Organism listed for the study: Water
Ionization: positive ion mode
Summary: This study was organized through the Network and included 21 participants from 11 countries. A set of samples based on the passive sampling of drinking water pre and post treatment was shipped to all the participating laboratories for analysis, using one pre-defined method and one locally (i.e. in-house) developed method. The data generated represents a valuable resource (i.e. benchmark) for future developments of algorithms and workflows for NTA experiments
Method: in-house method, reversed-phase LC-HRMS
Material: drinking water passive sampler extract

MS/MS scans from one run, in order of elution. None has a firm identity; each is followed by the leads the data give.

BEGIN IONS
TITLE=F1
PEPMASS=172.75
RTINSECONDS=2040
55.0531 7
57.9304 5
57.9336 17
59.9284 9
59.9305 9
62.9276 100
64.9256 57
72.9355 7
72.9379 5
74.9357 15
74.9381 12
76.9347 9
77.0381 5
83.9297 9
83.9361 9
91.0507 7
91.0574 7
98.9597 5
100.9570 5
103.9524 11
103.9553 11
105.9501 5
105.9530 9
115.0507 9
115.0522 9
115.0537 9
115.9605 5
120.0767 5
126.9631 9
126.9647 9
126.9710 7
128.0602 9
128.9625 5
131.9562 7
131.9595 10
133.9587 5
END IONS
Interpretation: Likely inorganic or metal-containing ion. This scan alone may not settle the call.

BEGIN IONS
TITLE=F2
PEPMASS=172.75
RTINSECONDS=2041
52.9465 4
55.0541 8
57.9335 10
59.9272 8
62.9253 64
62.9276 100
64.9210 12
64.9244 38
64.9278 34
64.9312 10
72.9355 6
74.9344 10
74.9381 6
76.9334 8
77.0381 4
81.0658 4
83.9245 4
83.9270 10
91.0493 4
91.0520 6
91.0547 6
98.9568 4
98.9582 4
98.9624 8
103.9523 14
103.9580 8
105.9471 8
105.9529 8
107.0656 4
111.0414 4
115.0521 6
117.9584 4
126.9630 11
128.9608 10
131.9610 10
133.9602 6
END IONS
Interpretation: Not annotated.

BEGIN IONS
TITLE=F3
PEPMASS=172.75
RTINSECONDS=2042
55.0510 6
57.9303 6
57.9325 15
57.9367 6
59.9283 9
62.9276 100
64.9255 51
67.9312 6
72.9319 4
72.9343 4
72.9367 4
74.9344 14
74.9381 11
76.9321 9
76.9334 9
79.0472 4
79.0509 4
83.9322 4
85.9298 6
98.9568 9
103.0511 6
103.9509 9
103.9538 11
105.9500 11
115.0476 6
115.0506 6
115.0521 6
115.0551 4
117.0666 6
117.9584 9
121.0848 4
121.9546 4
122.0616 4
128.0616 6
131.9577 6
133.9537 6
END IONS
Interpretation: Likely inorganic or metal-containing ion.

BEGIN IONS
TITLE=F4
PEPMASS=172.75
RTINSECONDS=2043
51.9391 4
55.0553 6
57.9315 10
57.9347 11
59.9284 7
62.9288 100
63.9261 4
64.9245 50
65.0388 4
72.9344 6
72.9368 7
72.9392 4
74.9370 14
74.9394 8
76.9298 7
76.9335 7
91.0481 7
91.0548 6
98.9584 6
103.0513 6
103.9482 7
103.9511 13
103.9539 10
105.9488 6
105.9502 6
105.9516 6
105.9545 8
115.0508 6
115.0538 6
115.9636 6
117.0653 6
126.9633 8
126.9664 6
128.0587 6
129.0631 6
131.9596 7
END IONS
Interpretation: Likely inorganic or metal-containing ion. This scan alone may not settle the call.

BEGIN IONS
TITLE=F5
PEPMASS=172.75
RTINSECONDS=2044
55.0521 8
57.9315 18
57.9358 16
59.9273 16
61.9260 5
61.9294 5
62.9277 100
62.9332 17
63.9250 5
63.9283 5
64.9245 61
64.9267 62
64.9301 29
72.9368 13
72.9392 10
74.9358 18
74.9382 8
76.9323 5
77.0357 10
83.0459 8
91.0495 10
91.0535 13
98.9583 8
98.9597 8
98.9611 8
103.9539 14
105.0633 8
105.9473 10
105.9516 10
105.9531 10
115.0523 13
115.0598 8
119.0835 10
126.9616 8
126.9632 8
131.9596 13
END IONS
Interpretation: Likely inorganic or metal-containing ion.

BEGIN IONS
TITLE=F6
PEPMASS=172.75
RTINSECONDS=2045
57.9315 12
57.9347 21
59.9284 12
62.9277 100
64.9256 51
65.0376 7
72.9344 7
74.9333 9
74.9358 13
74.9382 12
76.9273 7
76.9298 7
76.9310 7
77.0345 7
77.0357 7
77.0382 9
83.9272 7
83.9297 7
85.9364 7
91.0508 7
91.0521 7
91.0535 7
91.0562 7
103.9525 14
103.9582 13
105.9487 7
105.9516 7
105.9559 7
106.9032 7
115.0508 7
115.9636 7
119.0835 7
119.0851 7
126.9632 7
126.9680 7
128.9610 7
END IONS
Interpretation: Likely inorganic or metal-containing ion.

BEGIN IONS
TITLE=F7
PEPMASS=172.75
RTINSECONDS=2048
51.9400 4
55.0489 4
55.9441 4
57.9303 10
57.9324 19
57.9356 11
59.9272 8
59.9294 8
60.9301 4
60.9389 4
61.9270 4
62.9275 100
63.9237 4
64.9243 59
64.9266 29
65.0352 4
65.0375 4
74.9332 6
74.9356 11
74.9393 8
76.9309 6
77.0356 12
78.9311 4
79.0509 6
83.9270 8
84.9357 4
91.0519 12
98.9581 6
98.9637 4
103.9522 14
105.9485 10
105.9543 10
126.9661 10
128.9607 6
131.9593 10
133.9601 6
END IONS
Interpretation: Likely inorganic or metal-containing ion. This scan alone may not settle the call.

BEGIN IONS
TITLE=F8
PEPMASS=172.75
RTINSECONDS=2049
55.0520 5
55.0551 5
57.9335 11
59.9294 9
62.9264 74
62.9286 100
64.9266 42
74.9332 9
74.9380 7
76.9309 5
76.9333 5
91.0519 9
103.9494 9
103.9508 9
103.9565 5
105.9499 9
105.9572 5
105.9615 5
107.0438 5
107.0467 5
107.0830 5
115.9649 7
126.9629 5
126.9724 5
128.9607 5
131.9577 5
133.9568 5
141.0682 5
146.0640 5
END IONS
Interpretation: Likely inorganic or metal-containing ion. This scan alone may not settle the call.
